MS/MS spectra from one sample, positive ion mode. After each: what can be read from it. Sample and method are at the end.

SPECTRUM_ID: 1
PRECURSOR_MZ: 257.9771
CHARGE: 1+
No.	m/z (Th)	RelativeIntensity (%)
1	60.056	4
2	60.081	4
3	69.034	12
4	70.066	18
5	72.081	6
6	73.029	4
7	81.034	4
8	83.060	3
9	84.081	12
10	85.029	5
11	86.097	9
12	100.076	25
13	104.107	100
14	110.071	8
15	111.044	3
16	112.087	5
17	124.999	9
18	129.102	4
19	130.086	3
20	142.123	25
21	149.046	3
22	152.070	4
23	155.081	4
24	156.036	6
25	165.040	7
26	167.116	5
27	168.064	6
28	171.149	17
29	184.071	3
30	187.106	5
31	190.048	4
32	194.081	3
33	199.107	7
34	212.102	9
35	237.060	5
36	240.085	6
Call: Reads as inorganic or metal-containing ion. This scan alone may not settle the call. Observed at 16 s.

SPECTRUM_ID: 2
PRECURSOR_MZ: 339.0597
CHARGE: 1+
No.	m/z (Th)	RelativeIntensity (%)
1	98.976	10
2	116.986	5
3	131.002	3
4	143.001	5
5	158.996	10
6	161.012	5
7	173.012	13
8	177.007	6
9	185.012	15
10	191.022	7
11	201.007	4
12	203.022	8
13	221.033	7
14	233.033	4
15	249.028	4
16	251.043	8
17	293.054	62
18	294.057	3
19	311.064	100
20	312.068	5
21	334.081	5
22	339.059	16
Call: Reads as metal adduct ion. Observed at 18 s.

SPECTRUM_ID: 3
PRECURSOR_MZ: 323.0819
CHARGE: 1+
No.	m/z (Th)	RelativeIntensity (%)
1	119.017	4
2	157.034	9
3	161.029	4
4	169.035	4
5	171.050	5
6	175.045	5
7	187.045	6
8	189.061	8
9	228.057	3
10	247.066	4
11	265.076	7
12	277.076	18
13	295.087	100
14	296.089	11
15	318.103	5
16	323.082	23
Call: Precursor loses CO to 295.087, CH2O2 to 277.076. Observed at 19 s.

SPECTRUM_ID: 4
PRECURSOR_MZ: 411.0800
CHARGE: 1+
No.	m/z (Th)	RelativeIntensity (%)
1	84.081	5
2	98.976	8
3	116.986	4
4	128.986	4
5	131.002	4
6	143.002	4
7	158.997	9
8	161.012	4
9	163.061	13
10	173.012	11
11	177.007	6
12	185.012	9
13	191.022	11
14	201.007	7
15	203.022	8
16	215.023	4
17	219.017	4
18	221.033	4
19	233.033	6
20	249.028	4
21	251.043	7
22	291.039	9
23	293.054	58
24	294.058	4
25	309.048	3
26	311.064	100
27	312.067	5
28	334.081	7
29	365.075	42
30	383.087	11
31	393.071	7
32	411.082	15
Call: Precursor loses CO to 383.087, CH2O2 to 365.075. Observed at 21 s.

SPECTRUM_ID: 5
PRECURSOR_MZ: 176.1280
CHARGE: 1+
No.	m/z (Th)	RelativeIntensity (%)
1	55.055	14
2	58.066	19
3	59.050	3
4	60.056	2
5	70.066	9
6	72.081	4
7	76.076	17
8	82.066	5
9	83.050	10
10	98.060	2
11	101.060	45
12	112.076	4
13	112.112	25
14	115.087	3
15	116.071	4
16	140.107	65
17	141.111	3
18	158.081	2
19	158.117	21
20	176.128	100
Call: Tentatively 5-(2-hydroxypropylamino)pentanoic acid, CC(O)CNCCCCC(=O)O (C8H17NO3, [M+H]+). Observed at 21 s.
Candidates for C8H17NO3 [M+H]+, with the chance of each: 5-(2-hydroxypropylamino)pentanoic acid, CC(O)CNCCCCC(=O)O, p=0.65; something else, p=0.35
Peaks: 55.055 = C4H7+; 58.066 = C3H8N+; 59.050 = C3H7O+; 70.066 = C4H8N+; 72.081 = C4H10N+; 76.076 = C3H10NO+; 82.066 = C5H8N+ (loss of C3H10O3); 83.050 = C5H7O+ (loss of C3H11NO2); 101.060 = C5H9O2+ (loss of C3H9NO); 112.076 = C6H10NO+ (loss of C2H8O2); 112.112 = C7H14N+ (loss of CH2O2 + H2O); 116.071 = C5H10NO2+ (loss of C3H8O); 140.107 = C8H14NO+ (loss of 2 H2O); 158.117 = C8H16NO2+ (loss of H2O); 176.128 = C8H18NO3+ (precursor)

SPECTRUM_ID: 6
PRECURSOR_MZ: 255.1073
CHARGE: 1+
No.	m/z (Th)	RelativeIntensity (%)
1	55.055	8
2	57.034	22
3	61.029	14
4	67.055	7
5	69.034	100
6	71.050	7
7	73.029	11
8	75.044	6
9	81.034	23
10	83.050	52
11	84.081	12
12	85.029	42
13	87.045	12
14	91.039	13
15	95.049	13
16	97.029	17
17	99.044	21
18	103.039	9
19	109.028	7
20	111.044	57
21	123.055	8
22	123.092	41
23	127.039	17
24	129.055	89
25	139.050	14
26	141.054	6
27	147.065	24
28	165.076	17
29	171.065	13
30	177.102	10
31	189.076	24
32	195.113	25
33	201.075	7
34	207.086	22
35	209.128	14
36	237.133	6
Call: Low-mass fragments fit 165.076 C6H13O5+, 147.065 C6H11O4+, 139.050 C6H7N2O2+, 123.092 C7H11N2+, 123.055 C6H7N2O+, 103.039 C4H7O3+, 99.044 C5H7O2+, 91.039 C3H7O3+, 87.045 C4H7O2+, 85.029 C4H5O2+, 84.081 C5H10N+, 83.050 C5H7O+, 81.034 C5H5O+, 75.044 C3H7O2+, 73.029 C3H5O2+, 71.050 C4H7O+, 69.034 C4H5O+, 67.055 C5H7+, 55.055 C4H7+. Observed at 22 s.

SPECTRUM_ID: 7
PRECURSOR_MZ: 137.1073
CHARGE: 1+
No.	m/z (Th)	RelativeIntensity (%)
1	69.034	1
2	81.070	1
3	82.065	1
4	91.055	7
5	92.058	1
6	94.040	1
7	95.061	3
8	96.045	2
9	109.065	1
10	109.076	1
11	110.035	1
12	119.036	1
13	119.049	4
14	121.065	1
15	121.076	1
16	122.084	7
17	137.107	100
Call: Likely formula C8H12N2 ([M+H]+, ion C8H13N2+). Observed at 23 s.
Candidates for C8H12N2 [M+H]+, with the chance of each: 2-Isopropyl-5-methylpyrazine, Cc1cnc(C(C)C)cn1, p=0.06; 2,6-Diethylpyrazine, CCc1cncc(CC)n1, p=0.03; 2,5-diethylpyrazine, CCc1cnc(CC)cn1, p=0.03; something else, p=0.88
Peaks: 81.070 = C6H9+ (loss of C2H4N2); 82.065 = C5H8N+ (loss of C3H5N); 91.055 = C7H7+ (loss of CH6N2); 95.061 = C5H7N2+ (loss of C3H6); 109.076 = C6H9N2+ (loss of C2H4); 121.076 = C7H9N2+ (loss of CH4); 122.084 = C7H10N2+•; 137.107 = C8H13N2+ (precursor)

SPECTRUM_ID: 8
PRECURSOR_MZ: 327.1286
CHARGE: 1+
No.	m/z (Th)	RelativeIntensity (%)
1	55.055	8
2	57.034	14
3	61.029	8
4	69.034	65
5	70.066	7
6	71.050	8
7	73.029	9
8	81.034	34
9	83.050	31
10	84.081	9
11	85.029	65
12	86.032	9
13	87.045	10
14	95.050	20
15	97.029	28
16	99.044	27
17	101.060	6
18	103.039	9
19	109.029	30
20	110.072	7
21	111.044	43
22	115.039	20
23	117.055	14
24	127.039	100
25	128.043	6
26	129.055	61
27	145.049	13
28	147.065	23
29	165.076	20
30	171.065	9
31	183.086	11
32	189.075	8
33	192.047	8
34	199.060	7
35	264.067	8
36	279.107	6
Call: The ion is C12H23O10+. Observed at 23 s.
Candidates for C12H24O11 [M+H-H2O]+, with the chance of each: maltitol, OCC(O)C(O)C(OC1OC(CO)C(O)C(O)C1O)C(O)CO, p=0.28; alpha-Galf-(1->2)-Gal-OH, OCC(O)C(O)C(O)C(CO)OC1OC(C(O)CO)C(O)C1O, p=0.03; something else, p=0.69
Peaks: 55.055 = C4H7+; 57.034 = C3H5O+; 61.029 = C2H5O2+; 69.034 = C4H5O+; 71.050 = C4H7O+; 73.029 = C3H5O2+; 81.034 = C5H5O+; 83.050 = C5H7O+; 85.029 = C4H5O2+; 87.045 = C4H7O2+; 95.050 = C6H7O+; 97.029 = C5H5O2+; 99.044 = C5H7O2+; 101.060 = C5H9O2+; 103.039 = C4H7O3+; 109.029 = C6H5O2+; 111.044 = C6H7O2+; 115.039 = C5H7O3+; 117.055 = C5H9O3+; 127.039 = C6H7O3+; 129.055 = C6H9O3+; 145.049 = C6H9O4+; 147.065 = C6H11O4+; 165.076 = C6H13O5+; 171.065 = C8H11O4+; 183.086 = C6H15O6+; 189.075 = C8H13O5+; 199.060 = C9H11O5+

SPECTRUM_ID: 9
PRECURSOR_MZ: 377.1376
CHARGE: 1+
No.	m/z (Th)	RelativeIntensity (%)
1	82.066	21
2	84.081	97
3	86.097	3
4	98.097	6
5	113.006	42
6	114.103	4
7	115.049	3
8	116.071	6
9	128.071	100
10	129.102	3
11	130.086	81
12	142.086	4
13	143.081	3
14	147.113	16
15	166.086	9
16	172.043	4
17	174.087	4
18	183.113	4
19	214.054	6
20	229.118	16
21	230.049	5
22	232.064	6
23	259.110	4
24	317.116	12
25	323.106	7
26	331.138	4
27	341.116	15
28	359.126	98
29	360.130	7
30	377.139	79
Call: Precursor loses 2 H2O to 341.116, C2H4O2 to 317.116. Candidate ion formulas, none certain: C15H25N2O7S+ (score 0.79, explains 95%). The first would be C15H24N2O7S as [M+H]+. If C15H25N2O7S+: fragments: 359.126 C15H23N2O6S+, 341.116 C15H21N2O5S+, 323.106 C15H19N2O4S+, 317.116 C13H21N2O5S+, 232.064 C9H14NO4S+, 230.049 C9H12NO4S+, 229.118 C10H17N2O4+, 214.054 C9H12NO3S+, 166.086 C9H12NO2+, 147.113 C6H15N2O2+, 142.086 C7H12NO2+, 130.086 C6H12NO2+, 128.071 C6H10NO2+, 116.071 C5H10NO2+, 113.006 C5H5OS+, 98.097 C6H12N+, 84.081 C5H10N+, 82.066 C5H8N+. Observed at 24 s.

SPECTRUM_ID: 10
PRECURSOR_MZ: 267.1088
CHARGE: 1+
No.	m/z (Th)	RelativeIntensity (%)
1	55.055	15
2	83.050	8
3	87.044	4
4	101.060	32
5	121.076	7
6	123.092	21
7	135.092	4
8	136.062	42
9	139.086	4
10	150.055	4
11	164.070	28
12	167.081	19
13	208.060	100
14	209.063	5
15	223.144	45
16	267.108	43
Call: Low-mass fragments fit 136.062 C5H6N5+, 123.092 C7H11N2+, 121.076 C7H9N2+, 101.060 C5H9O2+, 83.050 C5H7O+. Often a marker: 136.062 (protonated adenine); isomers are possible. Observed at 24 s.

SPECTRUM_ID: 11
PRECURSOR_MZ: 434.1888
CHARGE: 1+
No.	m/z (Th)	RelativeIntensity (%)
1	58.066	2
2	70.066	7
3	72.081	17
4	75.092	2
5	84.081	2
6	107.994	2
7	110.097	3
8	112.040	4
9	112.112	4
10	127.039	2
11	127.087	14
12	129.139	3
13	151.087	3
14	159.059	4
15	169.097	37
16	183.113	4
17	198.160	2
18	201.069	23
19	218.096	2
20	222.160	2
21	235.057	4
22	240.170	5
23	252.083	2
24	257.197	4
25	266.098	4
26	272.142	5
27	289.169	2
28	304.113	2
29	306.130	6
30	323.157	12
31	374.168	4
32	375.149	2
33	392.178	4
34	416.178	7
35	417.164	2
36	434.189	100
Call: Likely formula C17H31N5O4S2 ([M+H]+, ion C17H32N5O4S2+). Class: Carboxylic acids and derivatives. Observed at 25 s.
Peaks: 58.066 = C3H8N+; 70.066 = C4H8N+; 72.081 = C4H10N+; 75.092 = C3H11N2+; 84.081 = C5H10N+; 107.994 = C2H6NS2+; 110.097 = C7H12N+; 112.040 = C5H6NO2+; 112.112 = C7H14N+; 127.039 = C6H7O3+; 127.087 = C6H11N2O+; 129.139 = C7H17N2+; 151.087 = C8H11N2O+; 159.059 = C6H11N2OS+; 169.097 = C8H13N2O2+; 183.113 = C9H15N2O2+; 198.160 = C10H20N3O+; 201.069 = C8H13N2O2S+; 222.160 = C12H20N3O+; 240.170 = C12H22N3O2+; 257.197 = C12H25N4O2+; 266.098 = C14H18O3S+•; 272.142 = C12H22N3O2S+; 289.169 = C12H25N4O2S+; 323.157 = C12H27N4O2S2+; 374.168 = C15H28N5O2S2+ (loss of C2H4O2); 392.178 = C15H30N5O3S2+ (loss of C2H2O); 416.178 = C17H30N5O3S2+ (loss of H2O); 417.164 = C17H29N4O4S2+ (loss of NH3); 434.189 = C17H32N5O4S2+ (precursor)

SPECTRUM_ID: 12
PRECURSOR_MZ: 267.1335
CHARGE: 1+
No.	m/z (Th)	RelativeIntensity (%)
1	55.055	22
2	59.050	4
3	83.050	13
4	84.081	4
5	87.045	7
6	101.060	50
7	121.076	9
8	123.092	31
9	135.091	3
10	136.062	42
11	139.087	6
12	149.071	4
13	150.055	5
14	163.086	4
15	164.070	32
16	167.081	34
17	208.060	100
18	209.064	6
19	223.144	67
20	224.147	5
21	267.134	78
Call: Best ion formula, uncertain: C13H19N2O4+. This scan alone may not settle the call. Observed at 25 s.
Peaks: 55.055 = C4H7+; 83.050 = C5H7O+; 84.081 = C5H10N+; 87.045 = C4H7O2+; 101.060 = C5H9O2+; 121.076 = C7H9N2+; 123.092 = C7H11N2+; 139.087 = C7H11N2O+; 149.071 = C8H9N2O+; 150.055 = C8H8NO2+; 163.086 = C9H11N2O+; 164.070 = C9H10NO2+; 167.081 = C8H11N2O2+; 208.060 = C10H10NO4+ (loss of C3H9N); 223.144 = C12H19N2O2+ (loss of CO2); 267.134 = C13H19N2O4+ (precursor)

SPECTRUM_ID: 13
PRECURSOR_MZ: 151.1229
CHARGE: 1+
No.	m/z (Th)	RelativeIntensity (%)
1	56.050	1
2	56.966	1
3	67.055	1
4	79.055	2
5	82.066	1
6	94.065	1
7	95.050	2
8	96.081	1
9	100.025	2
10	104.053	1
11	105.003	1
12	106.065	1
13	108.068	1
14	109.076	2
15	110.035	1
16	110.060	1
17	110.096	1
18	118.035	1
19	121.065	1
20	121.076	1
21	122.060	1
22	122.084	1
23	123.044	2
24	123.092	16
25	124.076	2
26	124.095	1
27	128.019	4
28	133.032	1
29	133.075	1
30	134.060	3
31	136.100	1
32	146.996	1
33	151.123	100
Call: Best ion formula, uncertain: C9H15N2+. Observed at 26 s.
Peaks: 56.050 = C3H6N+ (loss of C6H9N); 67.055 = C5H7+ (loss of C4H8N2); 79.055 = C6H7+ (loss of C3H8N2); 82.066 = C5H8N+ (loss of C4H7N); 94.065 = C6H8N+ (loss of C3H7N); 96.081 = C6H10N+ (loss of C3H5N); 106.065 = C7H8N+ (loss of C2H7N); 109.076 = C6H9N2+ (loss of C3H6); 110.096 = C7H12N+ (loss of C2H3N); 121.076 = C7H9N2+ (loss of C2H6); 123.092 = C7H11N2+ (loss of C2H4); 151.123 = C9H15N2+ (precursor)

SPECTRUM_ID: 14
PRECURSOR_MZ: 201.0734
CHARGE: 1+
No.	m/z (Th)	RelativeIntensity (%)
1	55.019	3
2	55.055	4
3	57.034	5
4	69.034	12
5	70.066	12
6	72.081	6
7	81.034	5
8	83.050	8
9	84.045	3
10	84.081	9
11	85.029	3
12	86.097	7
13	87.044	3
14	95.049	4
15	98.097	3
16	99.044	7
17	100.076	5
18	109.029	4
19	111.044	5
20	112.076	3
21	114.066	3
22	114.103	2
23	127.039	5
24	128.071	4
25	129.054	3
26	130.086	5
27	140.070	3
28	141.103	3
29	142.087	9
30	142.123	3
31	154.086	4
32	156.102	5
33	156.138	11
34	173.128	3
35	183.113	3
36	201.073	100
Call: Low-mass fragments fit 128.071 C6H10NO2+, 87.044 C4H7O2+, 84.045 C4H6NO+, 55.055 C4H7+. Often a marker: 84.045 (glutamate or glutamine fragment); isomers are possible. Observed at 26 s.

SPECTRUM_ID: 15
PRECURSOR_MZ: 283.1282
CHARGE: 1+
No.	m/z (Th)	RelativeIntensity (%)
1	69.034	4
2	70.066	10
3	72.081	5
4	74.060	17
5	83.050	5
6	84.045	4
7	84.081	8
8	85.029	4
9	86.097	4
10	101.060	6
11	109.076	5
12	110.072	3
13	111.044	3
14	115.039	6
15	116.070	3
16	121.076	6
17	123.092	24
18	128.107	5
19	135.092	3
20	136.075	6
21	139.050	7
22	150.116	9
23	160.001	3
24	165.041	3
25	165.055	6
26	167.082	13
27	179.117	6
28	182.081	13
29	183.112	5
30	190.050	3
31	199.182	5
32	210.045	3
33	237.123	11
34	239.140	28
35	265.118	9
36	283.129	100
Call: Likely Thr-Tyr, CC(O)C(N)C(=O)NC(Cc1ccc(O)cc1)C(=O)O or a close isomer (C13H18N2O5, [M+H]+). Observed at 27 s.
Candidates for C13H18N2O5 [M+H]+, with the chance of each: Thr-Tyr, CC(O)C(N)C(=O)NC(Cc1ccc(O)cc1)C(=O)O, p=0.71; something else, p=0.29
Peaks: 69.034 = C4H5O+; 70.066 = C4H8N+; 72.081 = C4H10N+; 74.060 = C3H8NO+; 83.050 = C5H7O+; 84.045 = C4H6NO+; 84.081 = C5H10N+; 85.029 = C4H5O2+; 86.097 = C5H12N+; 101.060 = C5H9O2+; 109.076 = C6H9N2+; 111.044 = C6H7O2+; 115.039 = C5H7O3+; 116.070 = C5H10NO2+; 121.076 = C7H9N2+; 123.092 = C7H11N2+; 128.107 = C7H14NO+; 135.092 = C8H11N2+; 136.075 = C8H10NO+; 139.050 = C6H7N2O2+; 150.116 = C9H14N2+•; 165.055 = C9H9O3+; 167.082 = C8H11N2O2+; 179.117 = C10H15N2O+; 182.081 = C9H12NO3+; 190.050 = C10H8NO3+ (loss of C3H11NO2); 237.123 = C12H17N2O3+ (loss of CH2O2); 239.140 = C12H19N2O3+ (loss of CO2); 265.118 = C13H17N2O4+ (loss of H2O); 283.129 = C13H19N2O5+ (precursor)

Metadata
Sample origin: Rattus norvegicus
Mass spectrometer: Q Exactive
Preparation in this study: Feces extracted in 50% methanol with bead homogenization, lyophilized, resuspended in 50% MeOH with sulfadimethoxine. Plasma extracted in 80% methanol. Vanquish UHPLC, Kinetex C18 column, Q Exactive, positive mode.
Time: time point 3
Latitude and longitude as deposited: 42.06 N, 87.67 W
Method: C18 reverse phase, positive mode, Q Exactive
Treatment: prebiotic diet (GOS and polydextrose)
Extract: methanol-water methanol-water (1:1)
Material: feces
Strain: Sprague Dawley
Sleep: ad libitum
Data set: ONR Primary - Stool and Plasma
